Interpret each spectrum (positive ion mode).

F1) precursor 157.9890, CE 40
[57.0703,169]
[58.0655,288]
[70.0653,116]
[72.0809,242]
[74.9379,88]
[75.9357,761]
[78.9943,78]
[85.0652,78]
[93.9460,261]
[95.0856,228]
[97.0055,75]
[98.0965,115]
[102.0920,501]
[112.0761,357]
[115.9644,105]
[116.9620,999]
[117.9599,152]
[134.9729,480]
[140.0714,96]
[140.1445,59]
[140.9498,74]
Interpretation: No confident match or formula. The spectrum may be mixed. RT = 1100 s

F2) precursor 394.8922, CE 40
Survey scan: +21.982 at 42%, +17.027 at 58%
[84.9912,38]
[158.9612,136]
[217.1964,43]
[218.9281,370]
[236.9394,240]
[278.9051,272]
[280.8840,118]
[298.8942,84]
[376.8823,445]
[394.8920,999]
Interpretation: Likely inorganic or metal-containing ion. RT = 1098 s

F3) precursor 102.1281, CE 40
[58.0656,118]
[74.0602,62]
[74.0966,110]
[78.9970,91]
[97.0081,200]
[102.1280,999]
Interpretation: C6H16N+; most likely C6H15N as [M+H]+. No structure assigned. The spectrum may be mixed. RT = 1099 s

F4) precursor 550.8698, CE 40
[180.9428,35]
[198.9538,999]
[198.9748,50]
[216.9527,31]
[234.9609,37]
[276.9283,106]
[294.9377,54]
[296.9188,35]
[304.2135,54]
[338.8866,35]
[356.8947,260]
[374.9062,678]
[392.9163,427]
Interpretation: Likely inorganic or metal-containing ion. The spectrum may be mixed. RT = 1098 s

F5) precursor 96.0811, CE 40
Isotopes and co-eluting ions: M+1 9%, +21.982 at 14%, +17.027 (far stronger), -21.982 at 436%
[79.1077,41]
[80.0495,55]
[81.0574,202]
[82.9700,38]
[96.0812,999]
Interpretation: C6H10N+; most likely C6H9N as [M+H]+. No structure assigned. RT = 1101 s.
Possible structures for C6H9N [M+H]+ (probability): 2,5-Dimethyl-1H-pyrrole, Cc1ccc(C)[nH]1 (0.37) | 2-methylpenta-1,4-dien-3-imine, C=CC(=N)C(=C)C (0.04) | 3-methylidenepent-4-en-2-imine, C=CC(=C)C(C)=N (0.03) | not listed (0.56)
Assigned peaks: 80.0495 C5H6N+ | 96.0812 precursor

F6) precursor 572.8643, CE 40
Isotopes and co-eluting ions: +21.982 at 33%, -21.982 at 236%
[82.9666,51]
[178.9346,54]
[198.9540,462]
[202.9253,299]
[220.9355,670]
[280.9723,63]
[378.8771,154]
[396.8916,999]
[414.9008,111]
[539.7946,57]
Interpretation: Likely inorganic or metal-containing ion. RT = 1098 s

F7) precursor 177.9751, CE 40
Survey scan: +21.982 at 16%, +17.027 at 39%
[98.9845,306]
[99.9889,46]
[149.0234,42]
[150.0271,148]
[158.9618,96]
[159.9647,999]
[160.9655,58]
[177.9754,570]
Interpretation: Ion formula CH7O6P2+; adduct and structure open. What was isolated is the M+1 isotope of that ion. RT = 1097 s

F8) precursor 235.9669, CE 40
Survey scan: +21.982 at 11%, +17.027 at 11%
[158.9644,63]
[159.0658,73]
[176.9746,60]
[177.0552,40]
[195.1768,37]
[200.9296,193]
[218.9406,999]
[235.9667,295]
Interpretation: Likely inorganic or metal-containing ion. RT = 1100 s

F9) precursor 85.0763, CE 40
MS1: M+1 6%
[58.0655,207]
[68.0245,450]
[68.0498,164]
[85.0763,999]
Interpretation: Ion formula C4H9N2+; adduct and structure open. RT = 1099 s

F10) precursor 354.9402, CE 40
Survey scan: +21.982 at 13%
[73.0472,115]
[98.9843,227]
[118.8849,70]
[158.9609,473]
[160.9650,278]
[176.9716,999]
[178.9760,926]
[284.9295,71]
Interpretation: Likely inorganic or metal-containing ion. RT = 1099 s

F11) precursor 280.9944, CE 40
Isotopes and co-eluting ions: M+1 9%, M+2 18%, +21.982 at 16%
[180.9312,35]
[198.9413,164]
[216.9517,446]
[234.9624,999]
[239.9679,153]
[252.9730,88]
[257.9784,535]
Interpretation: Likely inorganic or metal-containing ion. RT = 1101 s

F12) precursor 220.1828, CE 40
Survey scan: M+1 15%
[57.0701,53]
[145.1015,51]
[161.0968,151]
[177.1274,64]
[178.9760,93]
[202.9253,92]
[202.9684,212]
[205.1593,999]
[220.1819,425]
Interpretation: Low-mass fragments fit 145.1015 C11H13+, 57.0701 C4H9+. RT = 1098 s

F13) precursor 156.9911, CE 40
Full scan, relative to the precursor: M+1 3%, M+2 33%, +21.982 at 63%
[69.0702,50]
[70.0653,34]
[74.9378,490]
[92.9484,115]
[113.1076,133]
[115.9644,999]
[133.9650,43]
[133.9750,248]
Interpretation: Likely inorganic or metal-containing ion. RT = 1099 s

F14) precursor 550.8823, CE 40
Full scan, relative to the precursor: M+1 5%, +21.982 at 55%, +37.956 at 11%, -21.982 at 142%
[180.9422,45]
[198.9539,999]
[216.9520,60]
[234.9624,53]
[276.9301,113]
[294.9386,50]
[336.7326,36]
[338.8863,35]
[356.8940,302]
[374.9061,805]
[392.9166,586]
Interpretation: Likely inorganic or metal-containing ion. RT = 1100 s

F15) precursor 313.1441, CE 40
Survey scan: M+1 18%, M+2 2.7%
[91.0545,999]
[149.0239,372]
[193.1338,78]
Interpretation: [M+H]+ of C19H20O4; probably Benzyl butyl phthalate, CCCCOC(=O)c1ccccc1C(=O)OCc1ccccc1 or a near isomer. Class: Benzene and substituted derivatives. RT = 1101 s.
Possible structures for C19H20O4 [M+H]+ (probability): Benzyl butyl phthalate, CCCCOC(=O)c1ccccc1C(=O)OCc1ccccc1 (0.86) | not listed (0.14)
Assigned peaks: 91.0545 C7H7+ | 149.0239 C8H5O3+

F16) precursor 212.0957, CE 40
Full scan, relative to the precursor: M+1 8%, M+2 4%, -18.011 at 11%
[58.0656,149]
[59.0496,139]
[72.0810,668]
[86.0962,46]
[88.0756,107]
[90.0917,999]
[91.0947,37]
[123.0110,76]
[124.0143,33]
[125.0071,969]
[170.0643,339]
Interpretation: C7H18NO4S+; most likely C7H17NO4S as [M+H]+. No structure assigned. Class: Organic sulfonic acids and derivatives. RT = 1098 s.
Possible structures for C7H17NO4S [M+H]+ (probability): C[N+](C)(CCO)CCCS(=O)(=O)[O-] (0.34) | CCN(CCO)CCCS(=O)(=O)O (in silico) (0.04) | not listed (0.62)
Assigned peaks: 58.0656 C3H8N+ | 59.0496 C3H7O+ | 72.0810 C4H10N+ | 86.0962 C5H12N+ | 88.0756 C4H10NO+ | 90.0917 C4H12NO+ | 123.0110 C3H7O3S+

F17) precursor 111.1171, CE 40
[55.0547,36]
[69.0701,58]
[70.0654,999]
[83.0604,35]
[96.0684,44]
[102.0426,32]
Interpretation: Low-mass fragments fit 69.0701 C5H9+. The spectrum may be mixed. RT = 1097 s

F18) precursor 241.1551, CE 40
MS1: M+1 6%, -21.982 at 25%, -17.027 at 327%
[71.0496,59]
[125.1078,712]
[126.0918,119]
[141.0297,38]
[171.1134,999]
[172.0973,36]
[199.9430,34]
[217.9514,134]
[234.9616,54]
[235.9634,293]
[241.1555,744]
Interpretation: Ion formula probably C12H21N2O3+. RT = 1099 s.
Assigned peaks: 71.0496 C4H7O+ | 125.1078 C7H13N2+ | 126.0918 C7H12NO+ | 171.1134 C8H15N2O2+ | 241.1555 precursor

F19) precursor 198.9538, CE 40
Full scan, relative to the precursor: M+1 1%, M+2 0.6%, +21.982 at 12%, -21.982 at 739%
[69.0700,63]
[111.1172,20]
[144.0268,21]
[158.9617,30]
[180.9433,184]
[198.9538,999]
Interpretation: [M+Na]+ of CH6O6P2, probably Medronic acid, O=P(O)(O)CP(=O)(O)O. Class: Organic phosphonic acids and derivatives. RT = 1100 s.
Possible structures for CH6O6P2 [M+Na]+ (probability): Medronic acid, O=P(O)(O)CP(=O)(O)O (0.80) | not listed (0.20)
Assigned peaks: 158.9617 CH5O5P2+ | 180.9433 CH4NaO5P2+ | 198.9538 precursor

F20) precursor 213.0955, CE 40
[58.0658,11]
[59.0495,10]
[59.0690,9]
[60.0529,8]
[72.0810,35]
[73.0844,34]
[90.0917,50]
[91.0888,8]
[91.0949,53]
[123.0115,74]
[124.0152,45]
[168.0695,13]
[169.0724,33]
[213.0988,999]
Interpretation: Low-mass fragments fit 169.0724 C6H9N4O2+, 90.0917 C4H12NO+, 59.0495 C3H7O+, 58.0658 C3H8N+. The spectrum may be mixed. RT = 1098 s

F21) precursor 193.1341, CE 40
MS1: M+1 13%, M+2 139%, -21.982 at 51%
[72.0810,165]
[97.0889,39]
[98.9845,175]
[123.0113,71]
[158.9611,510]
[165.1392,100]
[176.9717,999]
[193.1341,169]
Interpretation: Ion formula probably C11H17N2O+. The call may need more than this one scan. Some main peaks are unassigned, so the spectrum may be mixed. RT = 1101 s

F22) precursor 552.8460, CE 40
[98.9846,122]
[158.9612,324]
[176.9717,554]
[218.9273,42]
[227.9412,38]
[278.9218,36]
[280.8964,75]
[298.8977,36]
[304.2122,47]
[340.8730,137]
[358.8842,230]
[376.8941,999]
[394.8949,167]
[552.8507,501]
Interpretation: Likely inorganic or metal-containing ion. The spectrum may be mixed. RT = 1099 s

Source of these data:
MS platform: Thermo Q Exactive HF-X Orbitrap
Run details: method: positive ion data-dependent MS/MS; run type: pooled QC; material: Blood (serum); chromatography: HILIC; SeQuant ZIC- pHILIC (150 x 2.1mm,5um)
Dataset: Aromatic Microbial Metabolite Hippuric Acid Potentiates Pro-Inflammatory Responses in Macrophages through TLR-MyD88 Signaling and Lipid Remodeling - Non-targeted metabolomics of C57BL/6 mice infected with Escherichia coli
